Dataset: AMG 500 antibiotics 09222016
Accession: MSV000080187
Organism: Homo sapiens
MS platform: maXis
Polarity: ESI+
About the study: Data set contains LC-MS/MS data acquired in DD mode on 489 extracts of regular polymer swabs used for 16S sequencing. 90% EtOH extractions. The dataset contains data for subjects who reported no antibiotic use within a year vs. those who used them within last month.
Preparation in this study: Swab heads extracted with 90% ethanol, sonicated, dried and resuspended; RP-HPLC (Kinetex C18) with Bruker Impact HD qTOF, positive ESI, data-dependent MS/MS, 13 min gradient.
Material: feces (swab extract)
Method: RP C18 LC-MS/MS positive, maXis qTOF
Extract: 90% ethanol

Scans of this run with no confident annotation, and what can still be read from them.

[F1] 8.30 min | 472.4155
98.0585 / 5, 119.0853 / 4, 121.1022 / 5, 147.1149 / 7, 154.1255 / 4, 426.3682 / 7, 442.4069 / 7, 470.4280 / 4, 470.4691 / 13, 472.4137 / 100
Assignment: Low-mass fragments fit 119.0853 C9H11+.

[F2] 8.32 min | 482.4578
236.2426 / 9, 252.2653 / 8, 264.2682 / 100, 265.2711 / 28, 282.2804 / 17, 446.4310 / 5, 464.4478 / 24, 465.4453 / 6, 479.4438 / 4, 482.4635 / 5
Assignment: Formula candidates: C30H60NO3+ (score 0.48, explains 22%). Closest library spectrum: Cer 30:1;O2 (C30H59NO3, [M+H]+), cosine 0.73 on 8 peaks; too weak to name it.

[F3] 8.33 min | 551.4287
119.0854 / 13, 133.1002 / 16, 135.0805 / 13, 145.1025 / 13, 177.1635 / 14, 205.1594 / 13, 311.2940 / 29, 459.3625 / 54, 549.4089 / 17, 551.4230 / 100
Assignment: Low-mass fragments fit 135.0805 C9H11O+, 119.0854 C9H11+.

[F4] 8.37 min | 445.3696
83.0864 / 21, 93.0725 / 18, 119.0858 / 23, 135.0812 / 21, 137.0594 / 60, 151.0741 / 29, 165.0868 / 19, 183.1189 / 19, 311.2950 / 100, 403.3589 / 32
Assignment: Best ion formula, uncertain: C29H49O3+. A better scan would help confirm this.

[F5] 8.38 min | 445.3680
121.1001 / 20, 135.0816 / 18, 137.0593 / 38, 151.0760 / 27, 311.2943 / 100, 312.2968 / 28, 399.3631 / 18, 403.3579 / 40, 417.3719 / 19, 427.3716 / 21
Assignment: Best ion formula, uncertain: C29H49O3+.

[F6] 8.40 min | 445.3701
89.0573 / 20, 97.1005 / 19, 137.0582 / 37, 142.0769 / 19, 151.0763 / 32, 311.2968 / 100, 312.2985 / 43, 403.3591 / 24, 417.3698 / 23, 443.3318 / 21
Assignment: Losses from the precursor: C2H2O to 403.3591. Low-mass fragments fit 97.1005 C7H13+.

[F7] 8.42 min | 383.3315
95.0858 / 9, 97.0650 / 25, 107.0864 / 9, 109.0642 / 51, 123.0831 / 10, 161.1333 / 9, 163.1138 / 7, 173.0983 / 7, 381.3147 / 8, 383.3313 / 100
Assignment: Best ion formula, uncertain: C27H43O+. Likely class: Steroids and steroid derivatives.
Ranked candidates: CCC(C)C=CC(C)C1CCC2C3CCC4=CC(=O)CCC4(C)C3CCC12C as [M+H]+ 14% | CC(C)CCCC(C)C1=CCC2C3CCC4=CC(=O)CCC4(C)C3CCC12C as [M+H]+ 6% | CC(C)CCCC(C)C1(O)CCC2C3CCC4=CC(=O)CCC4(C)C3CCC21C as [M+H-H2O]+ 5% | C=C(CCCC(C)C)C1CCC2C3CCC4=CC(=O)CCC4(C)C3CCC12C as [M+H]+ 4% | CCCCC=CC(C)C1CCC2C3CCC4=CC(=O)CCC4(C)C3CCC12C as [M+H]+ 3% | something else 68%
Annotated peaks: 383.3313 precursor | 109.0642 C7H9O+ | 97.0650 C6H9O+ | 95.0858 C7H11+

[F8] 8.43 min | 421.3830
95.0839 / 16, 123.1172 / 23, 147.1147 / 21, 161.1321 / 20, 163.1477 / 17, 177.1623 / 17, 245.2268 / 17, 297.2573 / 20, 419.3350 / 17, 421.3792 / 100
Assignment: Low-mass fragments fit 163.1477 C12H19+, 161.1321 C12H17+.

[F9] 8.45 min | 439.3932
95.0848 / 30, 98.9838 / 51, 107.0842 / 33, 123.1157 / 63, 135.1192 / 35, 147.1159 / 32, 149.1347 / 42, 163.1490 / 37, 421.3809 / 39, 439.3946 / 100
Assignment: Best ion formula, uncertain: C31H51O+.

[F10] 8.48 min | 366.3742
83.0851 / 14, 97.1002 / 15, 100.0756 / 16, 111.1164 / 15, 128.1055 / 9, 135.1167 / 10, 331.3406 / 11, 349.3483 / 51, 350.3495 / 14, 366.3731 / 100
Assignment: Best ion formula, uncertain: C24H48NO+. A better scan would help confirm this.

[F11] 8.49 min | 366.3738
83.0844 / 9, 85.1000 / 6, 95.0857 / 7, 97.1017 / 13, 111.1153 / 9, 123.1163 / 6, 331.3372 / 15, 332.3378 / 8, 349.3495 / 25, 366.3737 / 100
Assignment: Composition C24H48NO+; not identified further. A better scan would help confirm this.

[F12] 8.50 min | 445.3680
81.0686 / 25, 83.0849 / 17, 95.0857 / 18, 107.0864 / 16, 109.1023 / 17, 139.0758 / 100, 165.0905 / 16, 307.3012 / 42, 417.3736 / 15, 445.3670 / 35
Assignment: Composition C29H49O3+; not identified further. A better scan would help confirm this.

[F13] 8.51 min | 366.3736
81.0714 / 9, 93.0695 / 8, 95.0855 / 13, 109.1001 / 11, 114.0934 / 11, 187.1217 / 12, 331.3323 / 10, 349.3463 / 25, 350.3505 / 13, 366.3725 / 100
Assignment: Tentatively the lipid FA 24:1 amide (C24H47NO, [M+H]+).

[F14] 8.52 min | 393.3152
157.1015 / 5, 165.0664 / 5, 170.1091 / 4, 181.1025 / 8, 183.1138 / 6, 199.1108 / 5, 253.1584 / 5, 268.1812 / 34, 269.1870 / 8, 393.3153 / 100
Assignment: Best ion formula, uncertain: C28H41O+.
Ranked candidates: Ergosta-4,6,8(14),22-tetraen-3-one, CC(C)C(C)C=CC(C)C1CCC2=C3C=CC4=CC(=O)CCC4(C)C3CCC21C as [M+H]+ 25% | 1alpha,25-dihydroxyvitamin D2, C=C1C(=CC=C2CCCC3(C)C2CCC3C(C)C=CC(C)C(C)(C)O)CC(O)CC1O as [M+H-2H2O]+ 9% | ergosta-4,6,8,22-tetraen-3-one, CC(C)C(C)C=CC(C)C1CCC2C3=C(CCC21C)C1(C)CCC(=O)C=C1C=C3 as [M+H]+ 8% | something else 58%
Annotated peaks: 393.3153 precursor | 268.1812 C19H24O+• | 253.1584 C18H21O+ | 199.1108 C14H15O+ | 170.1091 C13H14+• | 157.1015 C12H13+

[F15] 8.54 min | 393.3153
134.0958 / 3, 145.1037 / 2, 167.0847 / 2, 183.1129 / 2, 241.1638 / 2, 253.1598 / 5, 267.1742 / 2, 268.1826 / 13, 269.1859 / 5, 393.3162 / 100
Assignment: Best ion formula, uncertain: C28H41O+. A better scan would help confirm this.

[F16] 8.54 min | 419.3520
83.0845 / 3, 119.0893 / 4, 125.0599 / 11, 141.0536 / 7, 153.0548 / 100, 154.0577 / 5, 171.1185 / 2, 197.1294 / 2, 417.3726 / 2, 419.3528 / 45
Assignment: Low-mass fragments fit 153.0548 C8H9O3+, 125.0599 C7H9O2+.

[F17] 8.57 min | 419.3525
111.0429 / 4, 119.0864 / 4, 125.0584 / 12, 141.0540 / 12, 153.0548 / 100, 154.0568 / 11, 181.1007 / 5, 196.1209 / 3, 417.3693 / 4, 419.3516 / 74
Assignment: Low-mass fragments fit 153.0548 C8H9O3+, 141.0540 C7H9O3+.

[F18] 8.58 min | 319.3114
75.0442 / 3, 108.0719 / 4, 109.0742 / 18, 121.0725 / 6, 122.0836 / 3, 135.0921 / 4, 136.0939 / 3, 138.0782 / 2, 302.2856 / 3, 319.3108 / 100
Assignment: Best ion formula, uncertain: C21H39N2+. A better scan would help confirm this.

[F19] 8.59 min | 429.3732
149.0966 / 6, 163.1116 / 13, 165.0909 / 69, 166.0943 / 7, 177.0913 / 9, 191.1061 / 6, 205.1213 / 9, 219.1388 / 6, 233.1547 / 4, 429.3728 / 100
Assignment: Likely formula C29H48O2 ([M+H]+, ion C29H49O2+). Likely class: Prenol lipids.
Ranked candidates for C29H48O2 [M+H]+: C=C(C)CCCC(C)CCCC(C)CCCC1(C)CCc2c(C)c(O)c(C)c(C)c2O1 30% | C=C(C)C(CCC(C)CCCC(C)C)CCC1(C)CCc2c(C)c(O)c(C)c(C)c2O1 3% | something else 67%
Annotated peaks: 429.3728 precursor | 205.1213 C13H17O2+ | 191.1061 C12H15O2+ | 177.0913 C11H13O2+ | 165.0909 C10H13O2+ | 163.1116 C11H15O+ | 149.0966 C10H13O+

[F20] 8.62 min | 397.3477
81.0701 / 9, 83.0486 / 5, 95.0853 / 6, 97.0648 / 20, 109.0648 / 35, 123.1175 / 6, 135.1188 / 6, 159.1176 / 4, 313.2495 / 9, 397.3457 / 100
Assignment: Likely formula C28H44O ([M+H]+, ion C28H45O+). Likely class: Steroids and steroid derivatives. A better scan would help confirm this.
Ranked candidates for C28H44O [M+H]+: CC(C)C(C)C=CC(C)C1CCC2C3CCC4=CC(=O)CCC4(C)C3CCC12C 37% | CCC(C=CCC1CCC2C3CCC4=CC(=O)CCC4(C)C3CCC12C)C(C)C 5% | CC(C)=CCCC(C)(C)C1CCC2C3CCC4=CC(=O)CCC4(C)C3CCC21C 3% | something else 55%
Annotated peaks: 397.3457 precursor | 123.1175 C9H15+ | 109.0648 C7H9O+ | 97.0648 C6H9O+ | 95.0853 C7H11+ | 83.0486 C5H7O+ | 81.0701 C6H9+

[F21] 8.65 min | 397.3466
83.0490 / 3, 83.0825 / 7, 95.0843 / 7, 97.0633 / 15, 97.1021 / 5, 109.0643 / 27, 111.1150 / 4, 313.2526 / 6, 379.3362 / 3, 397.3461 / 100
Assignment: Likely formula C28H44O ([M+H]+, ion C28H45O+). Likely class: Steroids and steroid derivatives. A better scan would help confirm this.
Ranked candidates for C28H44O [M+H]+: CC(C)C(C)C=CC(C)C1CCC2C3CCC4=CC(=O)CCC4(C)C3CCC12C 41% | CCC(C=CCC1CCC2C3CCC4=CC(=O)CCC4(C)C3CCC12C)C(C)C 6% | CC(C)=CCCC(C)(C)C1CCC2C3CCC4=CC(=O)CCC4(C)C3CCC21C 3% | something else 50%
Annotated peaks: 397.3461 precursor | 379.3362 C28H43+ (loss of H2O) | 313.2526 C22H33O+ (loss of C6H12) | 109.0643 C7H9O+ | 95.0843 C7H11+ | 83.0490 C5H7O+

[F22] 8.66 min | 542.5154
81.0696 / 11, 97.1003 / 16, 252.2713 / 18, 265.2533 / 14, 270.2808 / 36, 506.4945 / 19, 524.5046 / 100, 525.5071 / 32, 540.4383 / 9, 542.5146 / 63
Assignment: Composition C33H68NO4+; not identified further.

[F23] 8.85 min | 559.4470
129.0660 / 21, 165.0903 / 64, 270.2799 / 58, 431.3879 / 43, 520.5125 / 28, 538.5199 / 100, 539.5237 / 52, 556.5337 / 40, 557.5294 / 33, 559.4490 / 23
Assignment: Best ion formula, uncertain: C34H59N2O4+.

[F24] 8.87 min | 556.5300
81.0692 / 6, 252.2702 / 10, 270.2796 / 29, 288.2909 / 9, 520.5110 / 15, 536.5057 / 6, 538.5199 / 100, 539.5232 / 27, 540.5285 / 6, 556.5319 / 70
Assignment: Likely formula C34H69NO4 ([M+H]+, ion C34H70NO4+). A better scan would help confirm this.
Annotated peaks: 538.5199 C34H68NO3+ (loss of H2O) | 81.0692 C6H9+

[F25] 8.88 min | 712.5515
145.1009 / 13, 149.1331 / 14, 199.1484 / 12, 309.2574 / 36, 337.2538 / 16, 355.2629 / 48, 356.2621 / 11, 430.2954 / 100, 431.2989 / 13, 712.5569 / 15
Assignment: Likely formula C44H73NO6 ([M+H]+, ion C44H74NO6+). Likely class: Steroids and steroid derivatives.
Ranked candidates for C44H73NO6 [M+H]+: CCCCCCCCC=CCCCCCCCC(=O)OC1CCC2(C)C(CCC3C2CC(=O)C2(C)C(C(C)CCC(=O)NCC(=O)O)CCC32)C1 (in silico) 16% | something else 84%
Annotated peaks: 712.5569 precursor | 430.2954 C26H40NO4+ | 355.2629 C24H35O2+ | 309.2574 C23H33+ | 199.1484 C15H19+ | 149.1331 C11H17+ | 145.1009 C11H13+

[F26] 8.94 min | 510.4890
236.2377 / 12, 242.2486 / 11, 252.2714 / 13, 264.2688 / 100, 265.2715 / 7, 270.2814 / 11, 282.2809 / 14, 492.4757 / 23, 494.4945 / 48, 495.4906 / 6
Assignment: Likely the lipid Cer 32:1;O2 (C32H63NO3, [M+H]+).
Annotated peaks: 492.4757 C32H62NO2+ (loss of H2O) | 264.2688 C18H34N+ | 236.2377 C16H30N+

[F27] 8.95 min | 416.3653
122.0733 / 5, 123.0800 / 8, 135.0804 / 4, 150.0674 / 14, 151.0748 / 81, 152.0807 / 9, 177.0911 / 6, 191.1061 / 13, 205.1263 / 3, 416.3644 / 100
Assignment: Low-mass fragments fit 123.0800 C8H11O+. Formula candidates: C24H51NO2P+ (score 0.12, explains 58%).

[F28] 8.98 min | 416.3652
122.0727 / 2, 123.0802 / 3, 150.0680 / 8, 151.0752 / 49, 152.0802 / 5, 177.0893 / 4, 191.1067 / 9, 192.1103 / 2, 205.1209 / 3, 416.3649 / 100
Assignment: Low-mass fragments fit 151.0752 C9H11O2+, 123.0802 C8H11O+.

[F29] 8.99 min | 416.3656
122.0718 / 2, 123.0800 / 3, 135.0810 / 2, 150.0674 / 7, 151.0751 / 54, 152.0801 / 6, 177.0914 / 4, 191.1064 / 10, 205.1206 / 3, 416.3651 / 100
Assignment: Low-mass fragments fit 151.0751 C9H11O2+, 123.0800 C8H11O+. Formula candidates: C24H51NO2P+ (score 0.20, explains 63%).

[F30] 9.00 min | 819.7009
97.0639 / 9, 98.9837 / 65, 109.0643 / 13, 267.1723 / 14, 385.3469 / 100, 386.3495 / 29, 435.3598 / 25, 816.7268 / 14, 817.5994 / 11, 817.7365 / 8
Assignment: Best ion formula, uncertain: C56H92NaO2+. This ion alone may not settle the call.
Annotated peaks: 385.3469 C27H45O+ | 267.1723 C17H24NaO+ | 109.0643 C7H9O+ | 97.0639 C6H9O+

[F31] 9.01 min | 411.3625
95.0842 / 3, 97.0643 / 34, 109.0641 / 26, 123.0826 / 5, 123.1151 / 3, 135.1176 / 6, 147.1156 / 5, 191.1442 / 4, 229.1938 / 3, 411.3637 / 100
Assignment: Likely formula C29H46O ([M+H]+, ion C29H47O+). Likely class: Steroids and steroid derivatives.
Ranked candidates for C29H46O [M+H]+: CCC(=CCC(C)C)C(C)C1CCC2C3CCC4=CC(=O)CCC4(C)C3CCC12C 7% | Stigmasta-4,22-dien-3-one, CCC(C=CC(C)C1CCC2C3CCC4=CC(=O)CCC4(C)C3CCC12C)C(C)C 6% | C=C(CCC(C)C1CCC2C3CCC4=CC(=O)CCC4(C)C3CCC12C)C(C)(C)C 5% | C=C(C)C(C)(C)CCC(C)C1CCC2C3CCC4=CC(=O)CCC4(C)C3CCC12C 4% | C=C(CCC(C)C1CCC2C3CCC4=CC(=O)CCC4(C)C3CCC12C)C(C)CC 3% | something else 75%
Annotated peaks: 411.3637 precursor | 229.1938 C17H25+ | 147.1156 C11H15+ | 109.0641 C7H9O+ | 97.0643 C6H9O+

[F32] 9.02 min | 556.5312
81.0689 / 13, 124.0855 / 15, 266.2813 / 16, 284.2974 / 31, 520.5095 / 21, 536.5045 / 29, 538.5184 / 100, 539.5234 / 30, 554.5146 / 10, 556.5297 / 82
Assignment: Likely formula C34H69NO4 ([M+H]+, ion C34H70NO4+). Likely class: Sphingolipids.
Annotated peaks: 556.5297 precursor | 538.5184 C34H68NO3+ (loss of H2O) | 520.5095 C34H66NO2+ (loss of 2 H2O) | 81.0689 C6H9+

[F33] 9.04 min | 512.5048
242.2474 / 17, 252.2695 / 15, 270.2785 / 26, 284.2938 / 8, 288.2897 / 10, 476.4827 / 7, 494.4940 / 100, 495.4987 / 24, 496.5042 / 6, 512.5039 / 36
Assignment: Composition C32H66NO3+; not identified further.

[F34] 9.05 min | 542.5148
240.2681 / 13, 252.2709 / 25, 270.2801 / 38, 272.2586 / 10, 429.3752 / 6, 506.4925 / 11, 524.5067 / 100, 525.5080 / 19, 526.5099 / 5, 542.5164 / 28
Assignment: Best ion formula, uncertain: C33H68NO4+. This ion alone may not settle the call.
